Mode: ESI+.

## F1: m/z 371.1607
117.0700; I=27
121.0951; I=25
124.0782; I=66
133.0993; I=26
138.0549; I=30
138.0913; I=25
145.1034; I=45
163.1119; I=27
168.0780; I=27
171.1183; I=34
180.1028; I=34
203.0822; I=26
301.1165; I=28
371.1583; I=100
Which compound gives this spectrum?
Ion formula probably C15H28N2NaO5S+. A better scan would help confirm this. Retention time: 3.9 min.
Peaks:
- 117.0700 = C9H9+
- 138.0549 = C7H8NO2+
- 138.0913 = C8H12NO+
- 163.1119 = C11H15O+
- 180.1028 = C10H14NO2+
- 371.1583 = precursor

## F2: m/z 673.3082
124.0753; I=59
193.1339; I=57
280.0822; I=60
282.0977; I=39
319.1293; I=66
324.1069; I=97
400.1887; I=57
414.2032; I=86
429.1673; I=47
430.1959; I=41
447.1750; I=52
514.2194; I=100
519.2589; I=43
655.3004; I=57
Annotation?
Low-mass fragments fit 124.0753 C7H10NO+. Retention time: 4.1 min.

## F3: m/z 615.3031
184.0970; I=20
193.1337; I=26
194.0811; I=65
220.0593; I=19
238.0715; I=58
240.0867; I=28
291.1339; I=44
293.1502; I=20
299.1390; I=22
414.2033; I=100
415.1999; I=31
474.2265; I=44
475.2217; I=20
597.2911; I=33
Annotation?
Ion C31H43N4O9+, likely [M+H]+ of C31H42N4O9; structure open. Retention time: 4.0 min.
Peaks:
- 184.0970 = C9H14NO3+
- 193.1337 = C11H17N2O+
- 194.0811 = C10H12NO3+
- 220.0593 = C9H8N4O3+•
- 238.0715 = C11H12NO5+
- 240.0867 = C11H14NO5+
- 291.1339 = C15H19N2O4+
- 293.1502 = C15H21N2O4+
- 299.1390 = C17H19N2O3+
- 414.2033 = C22H28N3O5+
- 415.1999 = C23H29NO6+•
- 474.2265 = C29H32NO5+
- 475.2217 = C28H31N2O5+
- 597.2911 = C31H41N4O8+ loss of H2O

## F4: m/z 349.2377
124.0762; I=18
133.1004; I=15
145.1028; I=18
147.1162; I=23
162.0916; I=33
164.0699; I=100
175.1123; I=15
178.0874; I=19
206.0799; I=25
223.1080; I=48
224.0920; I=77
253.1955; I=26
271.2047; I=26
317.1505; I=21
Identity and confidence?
Ion C21H33O4+, likely [M+H]+ of C21H32O4; structure open. Much of the strong signal is not assigned to this ion. Retention time: 3.9 min.

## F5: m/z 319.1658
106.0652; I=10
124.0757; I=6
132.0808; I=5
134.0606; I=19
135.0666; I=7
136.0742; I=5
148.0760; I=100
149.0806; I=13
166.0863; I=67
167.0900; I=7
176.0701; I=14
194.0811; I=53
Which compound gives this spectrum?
Ion C17H23N2O4+, likely [M+H]+ of C17H22N2O4; structure open. Retention time: 4.0 min.
Peaks:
- 106.0652 = C7H8N+
- 124.0757 = C7H10NO+
- 132.0808 = C9H10N+
- 134.0606 = C8H8NO+
- 148.0760 = C9H10NO+
- 166.0863 = C9H12NO2+
- 176.0701 = C10H10NO2+
- 194.0811 = C10H12NO3+

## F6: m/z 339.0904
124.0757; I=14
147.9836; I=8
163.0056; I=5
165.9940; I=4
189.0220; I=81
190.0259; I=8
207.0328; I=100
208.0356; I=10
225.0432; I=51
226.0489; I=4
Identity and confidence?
Likely siloxane background ion. Retention time: 4.1 min.

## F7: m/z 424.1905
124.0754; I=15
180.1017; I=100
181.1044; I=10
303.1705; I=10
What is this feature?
Candidate ion formulas, none certain: C20H30N3O5S+, score 0.53. If right, neutral C20H29N3O5S, [M+H]+. If C20H30N3O5S+: main product ions: 303.1705 C17H23N2O3+, 180.1017 C10H14NO2+, 124.0754 C7H10NO+. Retention time: 3.8 min.

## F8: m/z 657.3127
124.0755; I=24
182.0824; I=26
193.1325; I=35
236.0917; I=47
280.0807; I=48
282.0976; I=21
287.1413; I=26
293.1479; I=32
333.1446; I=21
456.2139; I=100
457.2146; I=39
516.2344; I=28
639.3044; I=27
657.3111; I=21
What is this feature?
Ion formula probably C33H45N4O10+. This ion alone may not settle the call. Retention time: 4.2 min.
Peaks:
- 124.0755 = C7H10NO+
- 236.0917 = C12H14NO4+
- 280.0807 = C13H14NO6+
- 282.0976 = C13H16NO6+
- 287.1413 = C19H17N3+•
- 333.1446 = C17H21N2O5+
- 456.2139 = C24H30N3O6+
- 516.2344 = C26H34N3O8+
- 639.3044 = C33H43N4O9+ loss of H2O
- 657.3111 = precursor

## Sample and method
Organism or sample type: Acinonyx jubatus
MS platform: maXis
Method: C18 positive ESI maXis
Health: healthy
Treatment: diet change to new meat diet
Material: feces
Project: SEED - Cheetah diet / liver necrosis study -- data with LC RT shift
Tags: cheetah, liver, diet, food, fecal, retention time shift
